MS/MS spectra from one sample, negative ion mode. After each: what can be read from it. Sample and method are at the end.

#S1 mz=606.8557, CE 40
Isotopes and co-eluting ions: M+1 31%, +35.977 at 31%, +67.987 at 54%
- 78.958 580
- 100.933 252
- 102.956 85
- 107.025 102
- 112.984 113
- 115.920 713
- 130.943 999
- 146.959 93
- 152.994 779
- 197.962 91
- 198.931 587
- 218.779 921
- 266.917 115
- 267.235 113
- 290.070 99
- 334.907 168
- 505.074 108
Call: Reads as inorganic or metal-containing ion. Estimated probability 0.80. Retention time: 11.3 min.

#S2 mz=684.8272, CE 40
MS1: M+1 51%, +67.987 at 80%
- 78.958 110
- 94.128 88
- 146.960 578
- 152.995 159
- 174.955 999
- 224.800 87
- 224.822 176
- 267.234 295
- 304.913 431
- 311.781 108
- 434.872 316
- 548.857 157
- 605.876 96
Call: Reads as inorganic or metal-containing ion. Estimated probability 0.65. Retention time: 11.6 min.

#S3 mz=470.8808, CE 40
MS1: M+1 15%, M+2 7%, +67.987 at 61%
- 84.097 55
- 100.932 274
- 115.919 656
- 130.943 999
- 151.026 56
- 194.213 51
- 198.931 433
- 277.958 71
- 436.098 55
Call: Reads as inorganic or metal-containing ion. Estimated probability 0.80. Retention time: 11.3 min.

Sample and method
Source: Edwardsiella tarda
Acquired on: Agilent 6470A
Preparation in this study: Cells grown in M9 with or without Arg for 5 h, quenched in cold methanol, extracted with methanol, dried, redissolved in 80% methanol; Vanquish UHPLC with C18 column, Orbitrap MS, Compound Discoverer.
Material: Bacterial cells
Strain: ATCC 15947
Treatment: exogenous L-arginine
Medium: M9 minimal medium
Time: 5 h
Study: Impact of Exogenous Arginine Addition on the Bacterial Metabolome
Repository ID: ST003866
